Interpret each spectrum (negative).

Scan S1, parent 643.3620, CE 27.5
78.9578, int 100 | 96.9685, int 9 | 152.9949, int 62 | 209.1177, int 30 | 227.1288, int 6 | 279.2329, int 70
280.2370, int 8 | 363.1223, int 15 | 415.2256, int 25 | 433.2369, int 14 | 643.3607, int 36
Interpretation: Likely formula C33H57O10P ([M-H]-, ion C33H56O10P-).

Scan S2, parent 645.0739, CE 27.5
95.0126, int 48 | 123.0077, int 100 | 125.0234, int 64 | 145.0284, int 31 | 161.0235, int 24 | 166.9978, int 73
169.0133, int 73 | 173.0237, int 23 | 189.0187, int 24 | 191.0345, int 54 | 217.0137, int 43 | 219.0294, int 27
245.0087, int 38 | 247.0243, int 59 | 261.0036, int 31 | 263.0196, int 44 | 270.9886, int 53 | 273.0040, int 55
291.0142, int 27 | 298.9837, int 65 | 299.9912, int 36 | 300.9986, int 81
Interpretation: Tentative composition C28H21O18-.
Peak assignments: 191.0345 = C10H7O4- | 219.0294 = C11H7O5- | 247.0243 = C12H7O6- | 263.0196 = C12H7O7- | 291.0142 = C13H7O8-

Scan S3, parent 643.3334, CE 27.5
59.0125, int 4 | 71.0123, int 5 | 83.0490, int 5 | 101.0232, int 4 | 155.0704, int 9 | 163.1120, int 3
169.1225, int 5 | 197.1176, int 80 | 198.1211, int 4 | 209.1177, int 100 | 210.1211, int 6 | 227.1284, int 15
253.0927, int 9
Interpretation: Likely formula C32H52O13 ([M-H]-, ion C32H51O13-).
Peak assignments: 197.1176 = C11H17O3- | 209.1177 = C12H17O3- | 227.1284 = C12H19O4- | 253.0927 = C9H17O8-

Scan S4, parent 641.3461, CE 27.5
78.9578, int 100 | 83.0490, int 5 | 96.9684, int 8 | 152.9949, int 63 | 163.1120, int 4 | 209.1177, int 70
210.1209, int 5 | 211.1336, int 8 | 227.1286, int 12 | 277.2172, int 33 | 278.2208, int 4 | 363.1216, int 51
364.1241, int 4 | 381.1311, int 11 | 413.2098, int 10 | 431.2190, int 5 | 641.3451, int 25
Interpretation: Ion formula C33H54O10P-; adduct and structure open. Likely class: Glycerophospholipids.
Peak assignments: 209.1177 = C12H17O3- | 211.1336 = C12H19O3- | 227.1286 = C12H19O4- | 277.2172 = C18H29O2- | 363.1216 = C15H24O8P- | 413.2098 = C21H34O6P- | 641.3451 = C33H54O10P- (precursor)

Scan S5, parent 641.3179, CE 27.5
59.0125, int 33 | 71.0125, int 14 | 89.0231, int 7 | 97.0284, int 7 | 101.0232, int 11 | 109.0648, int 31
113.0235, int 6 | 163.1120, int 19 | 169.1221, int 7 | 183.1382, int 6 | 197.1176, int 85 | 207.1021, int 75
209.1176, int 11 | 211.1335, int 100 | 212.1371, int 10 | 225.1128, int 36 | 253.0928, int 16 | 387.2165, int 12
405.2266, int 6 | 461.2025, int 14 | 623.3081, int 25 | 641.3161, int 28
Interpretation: Likely formula C32H50O13 ([M-H]-, ion C32H49O13-).
Peak assignments: 197.1176 = C11H17O3- | 207.1021 = C12H15O3- | 209.1176 = C12H17O3- | 211.1335 = C12H19O3- | 225.1128 = C12H17O4- | 253.0928 = C9H17O8- | 461.2025 = C21H33O11- | 623.3081 = C32H47O12- loss of H2O | 641.3161 = C32H49O13- (precursor)

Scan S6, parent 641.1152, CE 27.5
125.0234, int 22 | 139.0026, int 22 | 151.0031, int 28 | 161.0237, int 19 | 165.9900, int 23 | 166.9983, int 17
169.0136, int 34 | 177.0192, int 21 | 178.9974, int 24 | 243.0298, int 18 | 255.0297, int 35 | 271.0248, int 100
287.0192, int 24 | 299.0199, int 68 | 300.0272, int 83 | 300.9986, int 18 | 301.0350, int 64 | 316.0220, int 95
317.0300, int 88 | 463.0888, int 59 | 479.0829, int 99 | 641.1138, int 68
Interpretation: Tentatively O=C(C=Cc1ccc(O)c(O)c1)OCC1OC(Oc2c(O)cc3oc(-c4ccc(O)c(O)c4)c(O)c(=O)c3c2O)C(O)C(O)C1O or a related isomer (C30H26O16, [M-H]-).
Peak assignments: 161.0237 = C9H5O3- | 169.0136 = C7H5O5- | 177.0192 = C9H5O4- | 243.0298 = C13H7O5- | 300.0272 = C15H8O7-• | 301.0350 = C15H9O7- | 316.0220 = C15H8O8-• | 317.0300 = C15H9O8- | 463.0888 = C21H19O12- | 479.0829 = C21H19O13- | 641.1138 = C30H25O16- (precursor)

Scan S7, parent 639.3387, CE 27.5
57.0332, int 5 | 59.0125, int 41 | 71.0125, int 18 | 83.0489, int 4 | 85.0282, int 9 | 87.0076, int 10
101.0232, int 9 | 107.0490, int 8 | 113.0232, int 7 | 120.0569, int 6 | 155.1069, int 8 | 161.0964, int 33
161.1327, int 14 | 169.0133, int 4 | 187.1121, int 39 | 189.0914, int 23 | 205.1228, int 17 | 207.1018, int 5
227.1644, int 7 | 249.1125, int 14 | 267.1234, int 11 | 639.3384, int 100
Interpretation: Low-mass fragments fit 120.0569 C6H6N3-.

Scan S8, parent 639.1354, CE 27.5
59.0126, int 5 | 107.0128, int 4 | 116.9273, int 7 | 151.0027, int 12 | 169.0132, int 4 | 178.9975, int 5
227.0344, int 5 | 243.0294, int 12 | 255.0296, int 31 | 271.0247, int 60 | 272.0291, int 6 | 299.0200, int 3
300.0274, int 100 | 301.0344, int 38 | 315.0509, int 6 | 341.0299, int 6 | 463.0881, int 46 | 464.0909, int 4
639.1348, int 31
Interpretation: Tentatively Quercetin-3-O-(6"-feruloyl)-.beta.-galactopyranoside, COc1cc(C=CC(=O)OCC2OC(Oc3c(-c4ccc(O)c(O)c4)oc4cc(O)cc(O)c4c3=O)C(O)C(O)C2O)ccc1O or a related isomer (C31H28O15, [M-H]-). Likely class: Flavonoids.
Chance of each structure for C31H28O15 [M-H]-: Quercetin-3-O-(6"-feruloyl)-.beta.-galactopyranoside, COc1cc(C=CC(=O)OCC2OC(Oc3c(-c4ccc(O)c(O)c4)oc4cc(O)cc(O)c4c3=O)C(O)C(O)C2O)ccc1O: 0.38 | COc1ccc(C=CC(=O)OCC2OC(Oc3c(-c4ccc(O)c(O)c4)oc4cc(O)cc(O)c4c3=O)C(O)C(O)C2O)cc1O (in silico): 0.03 | not listed: 0.59
Peak assignments: 227.0344 = C13H7O4- | 243.0294 = C13H7O5- | 300.0274 = C15H8O7-• | 315.0509 = C16H11O7- | 341.0299 = C17H9O8- | 463.0881 = C21H19O12- | 639.1348 = C31H27O15- (precursor)

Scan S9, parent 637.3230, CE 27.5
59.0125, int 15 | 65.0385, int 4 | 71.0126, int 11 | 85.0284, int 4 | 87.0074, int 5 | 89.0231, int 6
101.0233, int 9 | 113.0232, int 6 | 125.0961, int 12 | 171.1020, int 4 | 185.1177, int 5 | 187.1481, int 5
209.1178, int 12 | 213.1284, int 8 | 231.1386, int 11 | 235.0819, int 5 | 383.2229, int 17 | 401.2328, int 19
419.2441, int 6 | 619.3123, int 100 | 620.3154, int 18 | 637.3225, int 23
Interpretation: Tentative composition C33H49O12-.
Peak assignments: 185.1177 = C10H17O3- | 209.1178 = C12H17O3- | 213.1284 = C15H17O- | 231.1386 = C15H19O2- | 235.0819 = C9H15O7- | 383.2229 = C24H31O4- | 401.2328 = C24H33O5- | 419.2441 = C24H35O6- | 619.3123 = C33H47O11- loss of H2O | 637.3225 = C33H49O12- (precursor)

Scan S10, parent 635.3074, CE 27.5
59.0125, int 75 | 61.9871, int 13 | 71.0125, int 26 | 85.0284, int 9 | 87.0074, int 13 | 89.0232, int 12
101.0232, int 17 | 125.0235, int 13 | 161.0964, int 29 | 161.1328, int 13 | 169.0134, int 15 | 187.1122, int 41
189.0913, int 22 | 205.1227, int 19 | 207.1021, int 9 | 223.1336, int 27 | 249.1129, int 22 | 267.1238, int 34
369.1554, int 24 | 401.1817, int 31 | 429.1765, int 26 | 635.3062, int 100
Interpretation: Not annotated.

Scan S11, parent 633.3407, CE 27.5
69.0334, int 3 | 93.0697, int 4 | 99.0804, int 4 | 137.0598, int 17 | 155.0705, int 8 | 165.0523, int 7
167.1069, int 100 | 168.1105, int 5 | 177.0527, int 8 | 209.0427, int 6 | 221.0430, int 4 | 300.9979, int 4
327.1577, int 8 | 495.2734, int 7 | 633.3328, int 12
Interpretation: Not annotated.

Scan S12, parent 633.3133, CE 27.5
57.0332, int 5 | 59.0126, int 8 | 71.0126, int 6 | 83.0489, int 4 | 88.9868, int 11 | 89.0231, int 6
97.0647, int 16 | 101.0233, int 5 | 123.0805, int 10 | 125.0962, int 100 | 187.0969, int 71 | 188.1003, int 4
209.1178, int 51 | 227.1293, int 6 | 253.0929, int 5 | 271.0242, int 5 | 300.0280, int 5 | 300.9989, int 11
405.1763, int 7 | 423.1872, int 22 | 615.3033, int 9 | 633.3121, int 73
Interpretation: Ion formula C30H49O14-; adduct and structure open.
Peak assignments: 187.0969 = C9H15O4- | 209.1178 = C12H17O3- | 227.1293 = C12H19O4- | 253.0929 = C9H17O8- | 405.1763 = C18H29O10- | 423.1872 = C18H31O11- | 615.3033 = C30H47O13- loss of H2O | 633.3121 = C30H49O14- (precursor)

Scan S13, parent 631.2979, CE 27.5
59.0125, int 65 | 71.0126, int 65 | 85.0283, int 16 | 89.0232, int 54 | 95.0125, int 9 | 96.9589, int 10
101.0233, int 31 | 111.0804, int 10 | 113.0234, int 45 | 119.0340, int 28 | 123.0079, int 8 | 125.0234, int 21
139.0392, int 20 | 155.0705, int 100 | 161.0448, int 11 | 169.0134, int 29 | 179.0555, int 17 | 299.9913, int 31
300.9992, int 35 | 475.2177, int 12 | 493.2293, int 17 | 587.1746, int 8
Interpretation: Formula candidates: C31H43N4O10- (score 0.10, explains 93%).

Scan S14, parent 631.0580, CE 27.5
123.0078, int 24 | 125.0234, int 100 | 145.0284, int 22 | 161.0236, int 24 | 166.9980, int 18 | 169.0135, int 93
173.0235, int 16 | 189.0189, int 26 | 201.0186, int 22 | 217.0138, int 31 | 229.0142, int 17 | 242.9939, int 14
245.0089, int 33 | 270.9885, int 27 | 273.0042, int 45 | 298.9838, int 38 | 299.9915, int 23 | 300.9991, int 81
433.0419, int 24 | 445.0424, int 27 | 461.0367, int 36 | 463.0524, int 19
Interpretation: Likely formula C27H20O18 ([M-H]-, ion C27H19O18-). Likely class: Tannins.
Peak assignments: 169.0135 = C7H5O5- | 433.0419 = C19H13O12- | 445.0424 = C20H13O12- | 461.0367 = C20H13O13- | 463.0524 = C20H15O13-

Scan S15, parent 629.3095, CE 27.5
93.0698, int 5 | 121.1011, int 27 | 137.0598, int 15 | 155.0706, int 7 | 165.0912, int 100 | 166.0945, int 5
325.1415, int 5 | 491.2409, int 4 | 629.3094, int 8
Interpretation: Unknown.

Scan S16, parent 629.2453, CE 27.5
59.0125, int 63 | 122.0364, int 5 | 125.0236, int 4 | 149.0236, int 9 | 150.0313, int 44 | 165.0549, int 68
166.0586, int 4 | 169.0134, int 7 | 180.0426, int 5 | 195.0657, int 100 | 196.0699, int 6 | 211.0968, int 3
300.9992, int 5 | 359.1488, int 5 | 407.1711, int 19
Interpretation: Low-mass fragments fit 150.0313 C6H4N3O2-, 122.0364 C5H4N3O-.

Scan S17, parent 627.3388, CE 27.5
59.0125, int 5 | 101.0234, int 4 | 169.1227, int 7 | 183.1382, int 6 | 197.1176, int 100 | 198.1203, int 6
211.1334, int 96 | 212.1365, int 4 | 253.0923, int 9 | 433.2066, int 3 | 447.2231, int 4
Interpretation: Tentative composition C32H51O12-.
Peak assignments: 169.1227 = C10H17O2- | 197.1176 = C11H17O3- | 211.1334 = C12H19O3- | 253.0923 = C9H17O8-

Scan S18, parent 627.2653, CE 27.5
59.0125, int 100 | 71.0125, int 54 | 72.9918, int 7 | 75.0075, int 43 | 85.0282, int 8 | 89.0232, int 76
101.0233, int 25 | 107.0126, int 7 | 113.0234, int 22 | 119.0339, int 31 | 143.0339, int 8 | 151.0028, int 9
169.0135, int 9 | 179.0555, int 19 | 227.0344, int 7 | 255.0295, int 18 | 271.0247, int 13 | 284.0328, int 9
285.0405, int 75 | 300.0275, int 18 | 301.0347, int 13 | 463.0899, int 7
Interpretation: Ion formula C30H43O14-; adduct and structure open.

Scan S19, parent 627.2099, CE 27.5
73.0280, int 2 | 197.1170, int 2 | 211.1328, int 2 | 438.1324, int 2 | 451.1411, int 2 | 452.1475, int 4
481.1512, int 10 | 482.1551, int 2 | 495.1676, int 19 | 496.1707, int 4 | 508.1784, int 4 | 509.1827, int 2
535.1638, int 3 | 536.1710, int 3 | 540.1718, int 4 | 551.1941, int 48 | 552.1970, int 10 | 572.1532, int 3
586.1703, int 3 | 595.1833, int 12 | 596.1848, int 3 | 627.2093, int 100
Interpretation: Neutral losses: CH4O to 595.1833, C5H8O4 to 495.1676.

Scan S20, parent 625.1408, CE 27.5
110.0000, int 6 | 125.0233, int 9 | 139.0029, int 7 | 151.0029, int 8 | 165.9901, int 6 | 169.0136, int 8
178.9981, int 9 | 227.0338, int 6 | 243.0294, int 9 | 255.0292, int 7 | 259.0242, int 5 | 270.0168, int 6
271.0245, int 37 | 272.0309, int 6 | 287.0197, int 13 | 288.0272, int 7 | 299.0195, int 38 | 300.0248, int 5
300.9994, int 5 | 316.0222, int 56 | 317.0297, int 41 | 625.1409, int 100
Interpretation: Likely myricetin-3-rutinoside, CC1OC(OCC2OC(Oc3c(-c4cc(O)c(O)c(O)c4)oc4cc(O)cc(O)c4c3=O)C(O)C(O)C2O)C(O)C(O)C1O or a close isomer (C27H30O17, [M-H]-). Likely class: Flavonoids.
Peak assignments: 169.0136 = C7H5O5- | 243.0294 = C13H7O5- | 259.0242 = C13H7O6- | 288.0272 = C14H8O7-• | 316.0222 = C15H8O8-• | 317.0297 = C15H9O8- | 625.1409 = C27H29O17- (precursor)

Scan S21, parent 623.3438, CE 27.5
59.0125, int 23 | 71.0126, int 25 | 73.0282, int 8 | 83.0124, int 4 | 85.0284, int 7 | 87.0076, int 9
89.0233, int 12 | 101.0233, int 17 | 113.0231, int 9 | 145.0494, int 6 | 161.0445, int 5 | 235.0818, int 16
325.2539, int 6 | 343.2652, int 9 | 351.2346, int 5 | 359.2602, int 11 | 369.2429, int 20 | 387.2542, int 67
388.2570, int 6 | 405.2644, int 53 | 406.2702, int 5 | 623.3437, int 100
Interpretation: Formula candidates: C34H47N4O7- (score 0.08, explains 97%).

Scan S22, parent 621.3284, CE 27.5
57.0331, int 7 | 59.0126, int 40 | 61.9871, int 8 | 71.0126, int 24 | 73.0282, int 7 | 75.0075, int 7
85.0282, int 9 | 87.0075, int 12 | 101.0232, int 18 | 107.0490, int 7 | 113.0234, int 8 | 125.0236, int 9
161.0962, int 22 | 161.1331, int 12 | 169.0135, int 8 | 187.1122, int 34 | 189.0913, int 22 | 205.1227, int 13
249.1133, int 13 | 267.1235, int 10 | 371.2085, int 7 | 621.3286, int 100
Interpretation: No confident match or formula.

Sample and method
Study organism: Triadica sebifera
Mass spectrometer: Q Exactive
Project: Reference metabolome of Triadica sebifera, several tissues, redundant spectra removed
